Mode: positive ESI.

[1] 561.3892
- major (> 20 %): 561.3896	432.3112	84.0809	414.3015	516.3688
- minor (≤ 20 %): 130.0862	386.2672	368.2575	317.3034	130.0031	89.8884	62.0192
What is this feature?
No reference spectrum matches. Formula candidates: C32H53N2O6+ 0.52. If C32H53N2O6+: main product ions: 516.3688 C31H50NO5+, 432.3112 C26H42NO4+, 368.2575 C24H34NO2+, 130.0862 C6H12NO2+, 84.0809 C5H10N+. Neutral losses: CH3NO to 516.3688. Eluted at 280 s.

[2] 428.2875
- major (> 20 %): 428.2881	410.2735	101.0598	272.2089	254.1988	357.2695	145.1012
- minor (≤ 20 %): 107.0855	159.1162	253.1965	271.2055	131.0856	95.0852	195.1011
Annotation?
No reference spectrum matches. No formula scored well. Low-mass fragments fit 145.1012 C11H13+, 131.0856 C10H11+, 107.0855 C8H11+, 101.0598 C5H9O2+, 95.0852 C7H11+. Eluted at 285 s.

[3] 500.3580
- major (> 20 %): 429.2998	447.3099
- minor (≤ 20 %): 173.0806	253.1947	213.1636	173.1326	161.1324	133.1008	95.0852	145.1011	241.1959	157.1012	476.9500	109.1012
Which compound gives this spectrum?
Likely formula C27H46O7 ([M+NH4]+, ion C27H50NO7+). Confidence 0.97. Eluted at 287 s.
Peak formulas, by exact mass: 447.3099 C27H43O5+ (loss of 2 H2O + NH3); 429.2998 C27H41O4+ (loss of H9NO3); 253.1947 C19H25+; 241.1959 C18H25+; 213.1636 C16H21+; 173.1326 C13H17+; 173.0806 C8H13O4+; 161.1324 C12H17+; 157.1012 C12H13+; 145.1011 C11H13+; 133.1008 C10H13+; 109.1012 C8H13+; 95.0852 C7H11+
Structure candidates for C27H46O7 [M+NH4]+, most likely first: CC(CCC(O)C(C)C(=O)O)C1CCC2C3C(O)CC4CC(O)CC(O)C4(C)C3CC(O)C12C (4%); CC(CCC(=O)OCC(O)CO)C1CCC2C3C(O)CC4CC(O)CCC4(C)C3CC(O)C12C (in silico) (4%); CC(CCC(O)C(C)(O)C(=O)O)C1CCC2C3C(O)CC4CC(O)CCC4(C)C3CC(O)C12C (in silico) (3%); other (89%)

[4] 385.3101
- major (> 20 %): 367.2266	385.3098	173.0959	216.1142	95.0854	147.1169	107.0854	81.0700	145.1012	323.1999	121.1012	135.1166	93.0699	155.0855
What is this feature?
Ion formula probably C26H41O2+. Confidence 0.55. Eluted at 293 s.
Peak formulas, by exact mass: 385.3098 C26H41O2+ (precursor); 216.1142 C14H16O2+•; 173.0959 C12H13O+; 155.0855 C12H11+; 147.1169 C11H15+; 145.1012 C11H13+; 107.0854 C8H11+; 95.0854 C7H11+; 93.0699 C7H9+; 81.0700 C6H9+

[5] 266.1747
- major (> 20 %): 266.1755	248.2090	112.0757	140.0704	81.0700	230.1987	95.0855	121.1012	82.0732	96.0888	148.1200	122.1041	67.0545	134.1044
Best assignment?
Composition C15H24NO3+; not identified further. Confidence 0.95. Eluted at 294 s.
Peak formulas, by exact mass: 266.1755 C15H24NO3+ (precursor); 140.0704 C7H10NO2+ (loss of C8H14O); 112.0757 C6H10NO+ (loss of C9H14O2); 95.0855 C7H11+ (loss of C8H13NO3); 81.0700 C6H9+ (loss of C9H15NO3); 67.0545 C5H7+ (loss of C10H17NO3)

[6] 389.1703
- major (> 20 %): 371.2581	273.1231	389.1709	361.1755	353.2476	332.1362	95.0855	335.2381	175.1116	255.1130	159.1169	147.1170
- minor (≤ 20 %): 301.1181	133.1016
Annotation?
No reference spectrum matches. No formula scored well. Neutral losses: CO to 361.1755. Low-mass fragments fit 159.1169 C12H15+, 147.1170 C11H15+, 133.1016 C10H13+, 95.0855 C7H11+. Eluted at 298 s.

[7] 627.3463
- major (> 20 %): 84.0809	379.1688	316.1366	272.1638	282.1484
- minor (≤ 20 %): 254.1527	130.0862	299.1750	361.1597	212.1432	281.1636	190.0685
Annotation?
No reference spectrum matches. No formula scored well. Low-mass fragments fit 130.0862 C6H12NO2+, 84.0809 C5H10N+. Possible markers: 84.0809 (lysine or pipecolate immonium). Eluted at 300 s.

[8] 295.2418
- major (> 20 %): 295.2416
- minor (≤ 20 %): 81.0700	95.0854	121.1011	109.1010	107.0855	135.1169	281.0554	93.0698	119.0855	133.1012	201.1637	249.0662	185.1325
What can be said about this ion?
Ion formula probably C22H31+. Confidence 0.54. Eluted at 306 s.
Peak formulas, by exact mass: 295.2416 C22H31+ (precursor); 201.1637 C15H21+ (loss of C7H10); 185.1325 C14H17+ (loss of C8H14); 133.1012 C10H13+ (loss of C12H18); 119.0855 C9H11+ (loss of C13H20); 109.1010 C8H13+ (loss of C14H18); 107.0855 C8H11+ (loss of C14H20); 95.0854 C7H11+; 93.0698 C7H9+; 81.0700 C6H9+

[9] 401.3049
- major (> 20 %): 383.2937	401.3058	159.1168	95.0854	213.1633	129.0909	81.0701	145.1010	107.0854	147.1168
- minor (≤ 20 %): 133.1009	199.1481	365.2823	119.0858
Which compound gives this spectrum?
Likely CCOC(=O)CCC(C)C1CCC2C3C(O)CC4CC(O)CCC4(C)C3CC(O)C12C or a close isomer (C26H44O5, [M+H-2H2O]+). Likely class: Steroids and steroid derivatives. Confidence 0.82. Eluted at 307 s.
Peak formulas, by exact mass: 401.3058 C26H41O3+ (precursor); 383.2937 C26H39O2+ (loss of H2O); 213.1633 C16H21+ (loss of C10H20O3); 199.1481 C15H19+; 159.1168 C12H15+; 147.1168 C11H15+; 145.1010 C11H13+; 133.1009 C10H13+; 129.0909 C7H13O2+; 119.0858 C9H11+; 107.0854 C8H11+; 95.0854 C7H11+; 81.0701 C6H9+
Structure candidates for C26H44O5 [M+H-2H2O]+, most likely first: CCOC(=O)CCC(C)C1CCC2C3C(O)CC4CC(O)CCC4(C)C3CC(O)C12C (32%); Dihomocholic acid, CC(CCCCC(=O)O)C1CCC2C3C(O)CC4CC(O)CCC4(C)C3CC(O)C12C (3%); other (65%)

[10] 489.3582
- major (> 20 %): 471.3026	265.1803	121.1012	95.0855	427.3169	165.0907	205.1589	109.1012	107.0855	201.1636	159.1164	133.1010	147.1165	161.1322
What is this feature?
Ion formula probably C30H49O5+. Confidence 0.88. Eluted at 309 s.
Peak formulas, by exact mass: 265.1803 C16H25O3+; 205.1589 C14H21O+; 201.1636 C15H21+; 165.0907 C10H13O2+; 161.1322 C12H17+; 159.1164 C12H15+; 147.1165 C11H15+; 133.1010 C10H13+; 109.1012 C8H13+; 107.0855 C8H11+; 95.0855 C7H11+

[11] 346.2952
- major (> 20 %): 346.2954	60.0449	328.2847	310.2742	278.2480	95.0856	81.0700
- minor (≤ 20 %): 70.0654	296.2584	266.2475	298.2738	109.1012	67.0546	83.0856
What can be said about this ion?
Likely formula C19H39NO4 ([M+H]+, ion C19H40NO4+). Confidence 0.93. Eluted at 309 s.
Peak formulas, by exact mass: 346.2954 C19H40NO4+ (precursor); 328.2847 C19H38NO3+ (loss of H2O); 310.2742 C19H36NO2+ (loss of 2 H2O); 298.2738 C18H36NO2+ (loss of CH4O2); 296.2584 C18H34NO2+ (loss of CH6O2); 278.2480 C18H32NO+ (loss of CH8O3); 266.2475 C17H32NO+ (loss of C2H8O3); 109.1012 C8H13+; 95.0856 C7H11+; 83.0856 C6H11+; 81.0700 C6H9+; 70.0654 C4H8N+; 67.0546 C5H7+; 60.0449 C2H6NO+

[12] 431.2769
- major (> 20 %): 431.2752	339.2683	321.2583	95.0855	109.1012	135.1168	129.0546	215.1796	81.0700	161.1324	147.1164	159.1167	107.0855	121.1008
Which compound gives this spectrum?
[M+Na]+ of C24H40O5; a weak lead is cholic acid, CC(CCC(=O)O)C1CCC2C3C(O)CC4CC(O)CCC4(C)C3CC(O)C12C or something close to it. Confidence 0.58. Eluted at 325 s.
Peak formulas, by exact mass: 431.2752 C24H40NaO5+ (precursor); 339.2683 C24H35O+ (loss of H5NaO4); 215.1796 C16H23+; 161.1324 C12H17+; 159.1167 C12H15+; 147.1164 C11H15+; 129.0546 C6H9O3+; 109.1012 C8H13+; 107.0855 C8H11+; 95.0855 C7H11+; 81.0700 C6H9+
Structure candidates for C24H40O5 [M+Na]+, most likely first: cholic acid, CC(CCC(=O)O)C1CCC2C3C(O)CC4CC(O)CCC4(C)C3CC(O)C12C (10%); avicholic acid, CC(CCC(=O)O)C1C(O)CC2C3C(O)CC4CC(O)CCC4(C)C3CCC21C (6%); 6a,12a-Dihydroxylithocholic acid, CC(CCC(=O)O)C1CCC2C3CC(O)C4CC(O)CCC4(C)C3CC(O)C12C (5%); CC(CCC(=O)O)C1CCC2C3C(O)CC4CC(O)CCC4(C)C3C(O)CC12C (3%); other (76%)

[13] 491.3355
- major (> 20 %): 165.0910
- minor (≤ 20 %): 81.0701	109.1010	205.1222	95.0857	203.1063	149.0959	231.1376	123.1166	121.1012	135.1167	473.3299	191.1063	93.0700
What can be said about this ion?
Ion formula probably C29H47O6+. Another ion of the same compound would help confirm this. Confidence 0.84. Eluted at 354 s.
Peak formulas, by exact mass: 231.1376 C15H19O2+; 205.1222 C13H17O2+; 203.1063 C13H15O2+; 191.1063 C12H15O2+; 165.0910 C10H13O2+; 149.0959 C10H13O+; 123.1166 C9H15+; 109.1010 C8H13+; 95.0857 C7H11+; 93.0700 C7H9+; 81.0701 C6H9+

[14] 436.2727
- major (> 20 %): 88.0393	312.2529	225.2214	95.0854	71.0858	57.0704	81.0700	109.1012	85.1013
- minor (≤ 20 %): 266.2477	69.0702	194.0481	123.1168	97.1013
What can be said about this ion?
Likely formula C21H41NO6S ([M+H]+, ion C21H42NO6S+). Likely class: Carboxylic acids and derivatives. Confidence 0.77. Eluted at 355 s.
Peak formulas, by exact mass: 312.2529 C18H34NO3+ (loss of C3H8O3S); 266.2477 C17H32NO+ (loss of C4H10O5S); 225.2214 C15H29O+; 194.0481 C6H12NO4S+; 123.1168 C9H15+; 109.1012 C8H13+; 97.1013 C7H13+; 95.0854 C7H11+; 88.0393 C3H6NO2+; 85.1013 C6H13+; 81.0700 C6H9+; 71.0858 C5H11+; 69.0702 C5H9+; 57.0704 C4H9+
Structure candidates for C21H41NO6S [M+H]+, most likely first: 2-(octadecanoylamino)-3-sulfopropanoic acid, CCCCCCCCCCCCCCCCCC(=O)NC(CS(=O)(=O)O)C(=O)O (9%); CCCCCCCCCCCCCCC(=O)NC(CSOCC(O)CO)C(=O)O (in silico) (3%); other (88%)

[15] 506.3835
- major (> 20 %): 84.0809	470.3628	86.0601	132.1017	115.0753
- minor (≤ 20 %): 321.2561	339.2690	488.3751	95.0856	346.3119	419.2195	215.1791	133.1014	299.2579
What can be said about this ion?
[M+H]+ of C30H51NO5; a weak lead is Leucine conjugated chenodeoxycholic acid, CC(C)CC(NC(=O)CCC(C)C1CCC2C3C(O)CC4CC(O)CCC4(C)C3CCC12C)C(=O)O or something close to it. Confidence 0.60. Eluted at 362 s.
Peak formulas, by exact mass: 470.3628 C30H48NO3+ (loss of 2 H2O); 299.2579 C18H35O3+; 215.1791 C16H23+; 133.1014 C10H13+; 132.1017 C6H14NO2+; 115.0753 C6H11O2+; 95.0856 C7H11+; 86.0601 C4H8NO+; 84.0809 C5H10N+

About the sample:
Source given for the study: environmental samples
Acquired on: Q Exactive
Preparation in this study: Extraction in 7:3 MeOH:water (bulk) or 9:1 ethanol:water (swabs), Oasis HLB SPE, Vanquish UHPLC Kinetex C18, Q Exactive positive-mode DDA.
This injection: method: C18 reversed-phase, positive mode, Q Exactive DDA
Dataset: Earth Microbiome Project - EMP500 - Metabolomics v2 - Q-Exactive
